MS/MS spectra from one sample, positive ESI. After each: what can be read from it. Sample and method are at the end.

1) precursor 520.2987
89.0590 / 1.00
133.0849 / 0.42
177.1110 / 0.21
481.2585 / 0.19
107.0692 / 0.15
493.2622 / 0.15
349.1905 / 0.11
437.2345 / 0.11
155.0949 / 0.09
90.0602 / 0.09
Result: Low-mass fragments fit 107.0692 C4H11O3+, 89.0590 C4H9O2+. Ranked ion formulas (unconfirmed): C23H48NNaO8P+ (score 0.08, explains 74%). Elutes at 2.7 min.

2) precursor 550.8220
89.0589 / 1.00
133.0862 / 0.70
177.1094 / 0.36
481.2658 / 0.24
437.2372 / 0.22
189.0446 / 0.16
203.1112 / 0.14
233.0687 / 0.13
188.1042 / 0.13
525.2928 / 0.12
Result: Low-mass fragments fit 133.0862 C6H13O3+, 89.0589 C4H9O2+. Elutes at 2.7 min.

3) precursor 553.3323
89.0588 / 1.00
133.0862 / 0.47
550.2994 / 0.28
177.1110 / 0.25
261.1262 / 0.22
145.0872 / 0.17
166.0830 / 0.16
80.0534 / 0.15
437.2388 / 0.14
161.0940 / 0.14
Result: Low-mass fragments fit 133.0862 C6H13O3+, 89.0588 C4H9O2+. Elutes at 2.8 min.

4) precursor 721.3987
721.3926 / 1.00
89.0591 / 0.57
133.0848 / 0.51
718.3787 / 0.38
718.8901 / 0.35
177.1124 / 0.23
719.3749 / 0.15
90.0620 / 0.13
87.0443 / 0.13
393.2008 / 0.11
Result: Low-mass fragments fit 89.0591 C4H9O2+, 87.0443 C4H7O2+. Elutes at 2.8 min.

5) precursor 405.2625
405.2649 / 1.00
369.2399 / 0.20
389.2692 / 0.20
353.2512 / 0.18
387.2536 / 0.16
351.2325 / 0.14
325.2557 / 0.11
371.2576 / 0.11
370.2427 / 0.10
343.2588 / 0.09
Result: Ion formula C24H37O5+; adduct and structure open. Elutes at 3.0 min.

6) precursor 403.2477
403.2492 / 1.00 "precursor"
367.2274 / 0.53 "C24H31O3+ (loss of 2 H2O)"
385.2377 / 0.32 "C24H33O4+ (loss of H2O)"
349.2166 / 0.19 "C24H29O2+ (loss of 3 H2O)"
369.2412 / 0.14
386.2360 / 0.12
368.2309 / 0.11
387.2515 / 0.09
323.2356 / 0.09 "C23H31O+ (loss of CH4O4)"
339.2343 / 0.09
Result: Tentatively Dehydrocholic acid, CC(CCC(=O)O)C1CCC2C3C(=O)CC4CC(=O)CCC4(C)C3CC(=O)C12C or a related isomer (C24H34O5, [M+H]+). Elutes at 3.0 min.
Candidates for C24H34O5 [M+H]+, with the chance of each: Dehydrocholic acid, CC(CCC(=O)O)C1CCC2C3C(=O)CC4CC(=O)CCC4(C)C3CC(=O)C12C 28% | CC(CCC(=O)O)C1CCC2C3CC(=O)C4CC(=O)CCC4(C)C3CC(=O)C12C 11% | none of these 61%

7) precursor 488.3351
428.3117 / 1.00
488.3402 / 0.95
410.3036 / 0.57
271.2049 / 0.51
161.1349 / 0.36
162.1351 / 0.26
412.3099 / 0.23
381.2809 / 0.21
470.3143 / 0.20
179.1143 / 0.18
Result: Neutral losses: C2H4O2 to 428.3117. Elutes at 3.3 min.

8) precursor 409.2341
409.2330 / 1.00 "precursor"
196.1176 / 0.08
295.2038 / 0.07
245.1350 / 0.06
241.1551 / 0.06 "C15H22NaO+"
97.0624 / 0.06 "C4H10NaO+"
247.1126 / 0.06
305.2267 / 0.06 "C23H29+"
120.0891 / 0.05
179.0315 / 0.05 "C7H8NaO4+"
Result: Best ion formula, uncertain: C24H34NaO4+. This ion alone may not settle the call. Elutes at 3.6 min.

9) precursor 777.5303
389.2697 / 1.00 "C24H37O4+"
390.2712 / 0.23
353.2493 / 0.19
371.2581 / 0.09 "C24H35O3+"
335.2390 / 0.08
97.0641 / 0.07 "C6H9O+"
391.2810 / 0.06 "C24H39O4+"
225.1629 / 0.05 "C17H21+"
354.2487 / 0.04
109.0637 / 0.04 "C7H9O+"
Result: Best ion formula, uncertain: C48H73O8+. Elutes at 3.7 min.

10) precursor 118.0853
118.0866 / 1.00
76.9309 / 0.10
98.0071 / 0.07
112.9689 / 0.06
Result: Best ion formula, uncertain: C5H12NO2+. This scan alone may not settle the call. Elutes at 4.8 min.

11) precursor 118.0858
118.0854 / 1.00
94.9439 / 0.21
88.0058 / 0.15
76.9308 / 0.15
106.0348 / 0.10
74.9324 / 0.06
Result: Best ion formula, uncertain: C5H12NO2+. Elutes at 5.3 min.

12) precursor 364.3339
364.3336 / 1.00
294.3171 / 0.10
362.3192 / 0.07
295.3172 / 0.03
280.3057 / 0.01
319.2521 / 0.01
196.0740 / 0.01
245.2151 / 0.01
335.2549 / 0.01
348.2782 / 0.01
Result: Best ion formula, uncertain: C22H42N3O+. This scan alone may not settle the call. Elutes at 5.7 min.

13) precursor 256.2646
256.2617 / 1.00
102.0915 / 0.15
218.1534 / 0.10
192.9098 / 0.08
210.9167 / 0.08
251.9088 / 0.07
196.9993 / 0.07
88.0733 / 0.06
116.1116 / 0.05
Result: Best ion formula, uncertain: C16H34NO+. This scan alone may not settle the call. Elutes at 6.2 min.

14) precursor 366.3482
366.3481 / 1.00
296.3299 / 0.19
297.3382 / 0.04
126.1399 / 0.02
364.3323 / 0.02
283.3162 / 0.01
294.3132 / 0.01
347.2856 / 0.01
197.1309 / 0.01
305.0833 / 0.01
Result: Ranked ion formulas (unconfirmed): C22H44N3O+ (score 0.25, explains 50%). Elutes at 6.3 min.

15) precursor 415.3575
151.0753 / 1.00 "C9H11O2+"
415.3579 / 0.70 "precursor"
177.0900 / 0.58 "C11H13O2+"
205.1231 / 0.53
191.1069 / 0.39 "C12H15O2+"
165.0903 / 0.10 "C10H13O2+"
206.1226 / 0.09
219.1378 / 0.08 "C14H19O2+"
192.1088 / 0.07
233.1462 / 0.07
Result: Best ion formula, uncertain: C28H47O2+. This scan alone may not settle the call. Elutes at 8.4 min.
Candidates for C28H46O2 [M+H]+, with the chance of each: CC(=CCCC1(C)CCc2cc(O)c(C)c(C)c2O1)CCCC(C)CCCC(C)C 8% | CC(=CCCC(C)CCCC1(C)CCc2cc(O)c(C)c(C)c2O1)CCCC(C)C 7% | CC(C)=CCCC(C)CCCC(C)CCCC1(C)CCc2cc(O)c(C)c(C)c2O1 7% | dehydro-gamma-tocopherol, Cc1c(O)cc2c(c1C)OC(C)(CCCC(C)CCCC(C)CCCC(C)C)C=C2 7% | CC(=CCCC(C)CCCC1(C)CCc2c(C)c(O)cc(C)c2O1)CCCC(C)C 6% | none of these 65%

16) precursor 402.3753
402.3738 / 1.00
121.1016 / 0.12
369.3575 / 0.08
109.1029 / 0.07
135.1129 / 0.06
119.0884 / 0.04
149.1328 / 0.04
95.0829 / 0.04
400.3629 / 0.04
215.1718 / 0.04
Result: Best ion formula, uncertain: C27H48NO+. This scan alone may not settle the call. Elutes at 9.0 min.

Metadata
Source: Homo sapiens
MS platform: maXis
Study design: Fecal samples from a twin cohort were analysed by untargeted LC-MS to find non-invasive biomarkers of disease severity in non-alcoholic fatty liver disease. Healthy participants are compared with people with liver cirrhosis.
Material: feces
Clinical group: healthy
Extract: methanol-water (1:1)
Method: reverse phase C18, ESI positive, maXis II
Data set: twin study
Accession: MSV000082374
